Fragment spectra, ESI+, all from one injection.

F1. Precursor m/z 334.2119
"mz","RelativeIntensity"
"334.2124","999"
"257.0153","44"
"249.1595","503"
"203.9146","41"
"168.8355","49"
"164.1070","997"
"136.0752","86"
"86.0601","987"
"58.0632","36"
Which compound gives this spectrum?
Likely formula C18H27N3O3 ([M+H]+, ion C18H28N3O3+). (p = 0.82). RT = 2.5 min.
Annotated peaks: 86.0601: C4H8NO+; 136.0752: C8H10NO+; 164.1070: C10H14NO+; 249.1595: C14H21N2O2+ (C4H7NO lost); 334.2124: precursor

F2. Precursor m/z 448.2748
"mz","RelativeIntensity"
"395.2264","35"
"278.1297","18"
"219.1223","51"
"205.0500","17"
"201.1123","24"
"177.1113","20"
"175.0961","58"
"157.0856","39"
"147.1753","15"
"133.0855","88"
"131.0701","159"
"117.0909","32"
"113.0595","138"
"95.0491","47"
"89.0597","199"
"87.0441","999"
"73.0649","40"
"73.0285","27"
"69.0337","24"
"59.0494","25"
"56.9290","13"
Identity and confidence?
Ion formula probably C18H42NO11+. (p = 0.66). RT = 2.5 min.
Annotated peaks: 87.0441: C4H7O2+; 89.0597: C4H9O2+; 95.0491: C6H7O+; 113.0595: C6H9O2+; 131.0701: C6H11O3+; 133.0855: C6H13O3+; 175.0961: C8H15O4+; 219.1223: C10H19O5+

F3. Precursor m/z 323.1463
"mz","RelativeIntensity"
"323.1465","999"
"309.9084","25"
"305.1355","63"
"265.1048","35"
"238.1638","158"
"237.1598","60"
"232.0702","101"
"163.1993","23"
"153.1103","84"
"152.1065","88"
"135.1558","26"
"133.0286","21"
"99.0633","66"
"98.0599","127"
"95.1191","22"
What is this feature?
Ion formula probably C15H24NaO6+. This scan alone may not settle the call. RT = 2.5 min

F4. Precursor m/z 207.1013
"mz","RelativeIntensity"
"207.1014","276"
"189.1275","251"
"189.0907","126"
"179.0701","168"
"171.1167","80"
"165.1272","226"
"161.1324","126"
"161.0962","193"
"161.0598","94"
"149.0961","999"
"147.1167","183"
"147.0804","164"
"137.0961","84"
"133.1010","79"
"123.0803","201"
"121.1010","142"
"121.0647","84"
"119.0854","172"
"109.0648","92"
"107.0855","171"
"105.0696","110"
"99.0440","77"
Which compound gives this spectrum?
Composition C12H15O3+; not identified further. This scan alone may not settle the call. (p = 0.98). RT = 2.6 min.
Annotated peaks: 99.0440: C5H7O2+; 105.0696: C8H9+; 107.0855: C8H11+; 109.0648: C7H9O+ (C5H6O2 lost); 119.0854: C9H11+ (C3H4O3 lost); 121.0647: C8H9O+ (C4H6O2 lost); 121.1010: C9H13+ (C3H2O3 lost); 123.0803: C8H11O+ (C4H4O2 lost); 133.1010: C10H13+ (C2H2O3 lost); 137.0961: C9H13O+ (C3H2O2 lost); 147.0804: C10H11O+ (C2H4O2 lost); 149.0961: C10H13O+ (C2H2O2 lost); 161.0598: C10H9O2+ (C2H6O lost); 161.0962: C11H13O+ (CH2O2 lost); 179.0701: C10H11O3+ (C2H4 lost); 189.0907: C12H13O2+ (H2O lost); 207.1014: precursor

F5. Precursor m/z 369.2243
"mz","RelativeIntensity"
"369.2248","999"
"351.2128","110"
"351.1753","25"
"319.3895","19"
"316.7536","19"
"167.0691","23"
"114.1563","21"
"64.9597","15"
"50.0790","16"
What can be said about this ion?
Ion formula probably C18H34NaO6+. This scan alone may not settle the call. RT = 2.6 min

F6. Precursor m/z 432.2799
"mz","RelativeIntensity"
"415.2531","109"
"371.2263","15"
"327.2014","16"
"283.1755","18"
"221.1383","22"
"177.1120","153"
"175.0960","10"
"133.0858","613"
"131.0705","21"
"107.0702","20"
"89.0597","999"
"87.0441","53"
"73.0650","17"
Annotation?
Likely Nonaethylene glycol, OCCOCCOCCOCCOCCOCCOCCOCCOCCO (C18H38O10, [M+NH4]+). Likely class: Organooxygen compounds. (p = 0.88). RT = 2.7 min.
Annotated peaks: 87.0441: C4H7O2+; 89.0597: C4H9O2+; 133.0858: C6H13O3+; 177.1120: C8H17O4+; 415.2531: C18H39O10+ (NH3 lost)
Structure candidates for C18H38O10 [M+NH4]+, most likely first: Nonaethylene glycol, OCCOCCOCCOCCOCCOCCOCCOCCOCCO: 88%; other: 12%

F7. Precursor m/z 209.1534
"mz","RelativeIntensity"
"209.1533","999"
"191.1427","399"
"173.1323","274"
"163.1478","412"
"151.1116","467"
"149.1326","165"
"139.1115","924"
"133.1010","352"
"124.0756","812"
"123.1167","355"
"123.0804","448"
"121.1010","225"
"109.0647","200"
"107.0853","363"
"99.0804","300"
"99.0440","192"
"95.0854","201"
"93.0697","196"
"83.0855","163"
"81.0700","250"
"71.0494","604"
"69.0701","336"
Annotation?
Likely formula C13H20O2 ([M+H]+, ion C13H21O2+). (p = 0.75). RT = 2.7 min.
Annotated peaks: 69.0701: C5H9+; 71.0494: C4H7O+; 81.0700: C6H9+; 83.0855: C6H11+; 93.0697: C7H9+; 95.0854: C7H11+; 99.0440: C5H7O2+; 99.0804: C6H11O+; 107.0853: C8H11+; 109.0647: C7H9O+; 121.1010: C9H13+ (C4H8O2 lost); 123.0804: C8H11O+ (C5H10O lost); 123.1167: C9H15+ (C4H6O2 lost); 133.1010: C10H13+ (C3H8O2 lost); 139.1115: C9H15O+ (C4H6O lost); 149.1326: C11H17+ (C2H4O2 lost); 151.1116: C10H15O+ (C3H6O lost); 163.1478: C12H19+ (CH2O2 lost); 173.1323: C13H17+ (2 H2O lost); 191.1427: C13H19O+ (H2O lost); 209.1533: precursor
Structure candidates for C13H20O2 [M+H]+, most likely first: CC(=O)C=CC12OC1(C)CCCC2(C)C: 7%; 2,4,4-Trimethyl-3-(3-oxobutyl)cyclohex-2-enone, CC(=O)CCC1=C(C)C(=O)CCC1(C)C: 4%; other: 89%

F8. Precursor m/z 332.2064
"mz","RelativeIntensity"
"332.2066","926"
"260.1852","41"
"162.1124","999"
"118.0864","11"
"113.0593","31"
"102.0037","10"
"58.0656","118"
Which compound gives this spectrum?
Ion formula probably C16H30NO6+. This scan alone may not settle the call. (p = 0.77). RT = 2.7 min.
Annotated peaks: 58.0656: C3H8N+; 162.1124: C7H16NO3+; 260.1852: C13H26NO4+ (C3H4O2 lost); 332.2066: precursor

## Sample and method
Mass spectrometer: Q Exactive
Method: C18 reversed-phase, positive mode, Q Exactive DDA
Run type: blank
Title: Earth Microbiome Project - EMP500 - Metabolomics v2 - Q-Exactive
